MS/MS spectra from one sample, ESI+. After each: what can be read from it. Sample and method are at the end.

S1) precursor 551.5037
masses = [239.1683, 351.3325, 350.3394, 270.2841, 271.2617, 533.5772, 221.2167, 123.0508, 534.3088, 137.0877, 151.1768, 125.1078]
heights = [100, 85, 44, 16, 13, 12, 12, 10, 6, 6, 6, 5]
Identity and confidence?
Ion formula C35H67O4+; adduct and structure open. This scan alone may not settle the call. Retention 46.9 min.

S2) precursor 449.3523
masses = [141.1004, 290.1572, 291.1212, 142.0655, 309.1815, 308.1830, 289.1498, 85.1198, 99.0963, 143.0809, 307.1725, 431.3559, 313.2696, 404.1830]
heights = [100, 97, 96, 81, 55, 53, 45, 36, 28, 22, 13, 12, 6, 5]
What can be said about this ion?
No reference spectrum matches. No formula scored well. Small ions: 143.0809 C6H11N2O2+, 142.0655 C10H8N+. Retention 41.7 min.

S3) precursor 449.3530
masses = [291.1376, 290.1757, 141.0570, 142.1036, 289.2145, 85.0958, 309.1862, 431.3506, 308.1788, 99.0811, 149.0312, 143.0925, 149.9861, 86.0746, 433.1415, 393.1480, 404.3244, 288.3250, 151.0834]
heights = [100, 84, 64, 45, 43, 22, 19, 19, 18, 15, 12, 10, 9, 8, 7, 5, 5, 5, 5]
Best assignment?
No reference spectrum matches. No formula scored well. Small ions: 143.0925 C5H11N4O+, 99.0811 C6H11O+. Retention 45.0 min.

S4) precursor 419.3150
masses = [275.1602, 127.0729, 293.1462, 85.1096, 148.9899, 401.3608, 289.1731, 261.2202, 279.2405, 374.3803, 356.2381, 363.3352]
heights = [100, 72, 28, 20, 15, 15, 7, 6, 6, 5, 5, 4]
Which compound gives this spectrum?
Ion formula C26H43O4+; adduct and structure open. This scan alone may not settle the call. Some main peaks are unassigned, so the spectrum may be mixed. Retention 43.8 min.

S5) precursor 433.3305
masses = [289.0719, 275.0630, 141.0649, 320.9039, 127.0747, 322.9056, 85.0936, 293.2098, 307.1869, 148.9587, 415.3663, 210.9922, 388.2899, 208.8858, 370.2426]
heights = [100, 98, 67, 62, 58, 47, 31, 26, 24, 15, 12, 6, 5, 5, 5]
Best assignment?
Ion formula probably C27H45O4+. Some main peaks are unassigned, so the spectrum may be mixed. Retention 45.2 min.

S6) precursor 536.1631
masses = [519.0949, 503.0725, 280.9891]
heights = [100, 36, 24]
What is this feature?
Reads as siloxane background ion. This scan alone may not settle the call. Retention 42.7 min.

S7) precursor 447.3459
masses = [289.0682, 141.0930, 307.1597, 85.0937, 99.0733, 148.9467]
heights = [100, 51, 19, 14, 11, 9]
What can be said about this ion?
Ion formula probably C28H47O4+. Some main peaks are unassigned, so the spectrum may be mixed. Retention 44.9 min.

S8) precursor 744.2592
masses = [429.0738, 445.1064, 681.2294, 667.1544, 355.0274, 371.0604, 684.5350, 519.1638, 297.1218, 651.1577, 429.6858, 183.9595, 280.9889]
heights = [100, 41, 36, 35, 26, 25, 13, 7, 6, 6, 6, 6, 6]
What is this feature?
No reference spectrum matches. Formula candidates: C35H42N3O15+ (71% of fragment height). Retention 47.3 min.

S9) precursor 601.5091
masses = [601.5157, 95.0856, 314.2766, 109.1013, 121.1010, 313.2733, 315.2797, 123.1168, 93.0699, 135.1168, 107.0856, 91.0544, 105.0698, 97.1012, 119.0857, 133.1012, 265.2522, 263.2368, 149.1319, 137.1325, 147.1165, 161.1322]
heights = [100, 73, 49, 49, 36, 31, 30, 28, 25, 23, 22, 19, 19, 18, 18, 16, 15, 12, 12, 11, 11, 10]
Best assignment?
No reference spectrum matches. No formula scored well. Small ions: 161.1322 C12H17+, 149.1319 C11H17+, 147.1165 C11H15+, 137.1325 C10H17+, 135.1168 C10H15+, 133.1012 C10H13+, 123.1168 C9H15+, 121.1010 C9H13+, 119.0857 C9H11+, 109.1013 C8H13+, 107.0856 C8H11+, 105.0698 C8H9+, 97.1012 C7H13+, 95.0856 C7H11+, 93.0699 C7H9+, 91.0544 C7H7+. Often a marker: 91.0544 (benzyl or tropylium); isomers are possible. Retention 42.2 min.

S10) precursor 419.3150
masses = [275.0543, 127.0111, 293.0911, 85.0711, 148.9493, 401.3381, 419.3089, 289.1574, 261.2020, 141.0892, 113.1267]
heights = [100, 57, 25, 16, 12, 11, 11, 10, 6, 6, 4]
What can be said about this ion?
Ion formula C26H43O4+; adduct and structure open. This scan alone may not settle the call. Some main peaks are unassigned, so the spectrum may be mixed. Retention 45.9 min.

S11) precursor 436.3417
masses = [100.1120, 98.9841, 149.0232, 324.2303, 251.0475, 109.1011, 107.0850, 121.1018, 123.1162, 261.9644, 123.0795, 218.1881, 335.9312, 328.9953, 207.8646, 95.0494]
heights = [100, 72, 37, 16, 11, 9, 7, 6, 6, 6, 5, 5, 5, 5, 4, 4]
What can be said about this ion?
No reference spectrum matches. No formula scored well. Small ions: 123.1162 C9H15+, 121.1018 C9H13+, 109.1011 C8H13+, 107.0850 C8H11+, 100.1120 C6H14N+. Retention 45.8 min.

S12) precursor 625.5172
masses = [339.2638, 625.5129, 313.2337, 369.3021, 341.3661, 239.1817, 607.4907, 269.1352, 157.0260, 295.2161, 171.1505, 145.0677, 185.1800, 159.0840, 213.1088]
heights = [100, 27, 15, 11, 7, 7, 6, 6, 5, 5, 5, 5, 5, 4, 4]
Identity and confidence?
Ion formula C41H69O4+; adduct and structure open. This scan alone may not settle the call. Some main peaks are unassigned, so the spectrum may be mixed. Retention 42.9 min.

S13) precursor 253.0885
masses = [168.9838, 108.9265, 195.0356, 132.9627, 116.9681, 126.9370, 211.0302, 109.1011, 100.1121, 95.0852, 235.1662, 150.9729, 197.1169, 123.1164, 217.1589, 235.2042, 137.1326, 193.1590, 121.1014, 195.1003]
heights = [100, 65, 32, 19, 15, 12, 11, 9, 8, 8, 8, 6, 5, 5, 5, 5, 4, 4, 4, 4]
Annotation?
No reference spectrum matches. No formula scored well. Small ions: 123.1164 C9H15+, 109.1011 C8H13+, 95.0852 C7H11+. Retention 46.8 min.

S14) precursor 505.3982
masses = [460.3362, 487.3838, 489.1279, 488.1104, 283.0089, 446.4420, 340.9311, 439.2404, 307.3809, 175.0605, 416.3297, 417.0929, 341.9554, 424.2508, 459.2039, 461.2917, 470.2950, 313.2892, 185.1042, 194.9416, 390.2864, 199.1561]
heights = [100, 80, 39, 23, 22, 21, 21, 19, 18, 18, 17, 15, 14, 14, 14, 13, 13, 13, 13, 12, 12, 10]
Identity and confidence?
Ion formula probably C30H53N2O4+. Some main peaks are unassigned, so the spectrum may be mixed. Retention 42.0 min.

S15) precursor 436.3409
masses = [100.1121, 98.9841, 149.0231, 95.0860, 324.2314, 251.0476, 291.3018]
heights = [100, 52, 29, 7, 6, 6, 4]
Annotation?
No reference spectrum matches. No formula scored well. Small ions: 100.1121 C6H14N+, 95.0860 C7H11+. Retention 41.4 min.

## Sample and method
Organism or sample type: Mus musculus
Mass spectrometer: LTQ Orbitrap Velos Pro
Time: 1 days
Method: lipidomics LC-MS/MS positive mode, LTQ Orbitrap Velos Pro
Material: lung
Title: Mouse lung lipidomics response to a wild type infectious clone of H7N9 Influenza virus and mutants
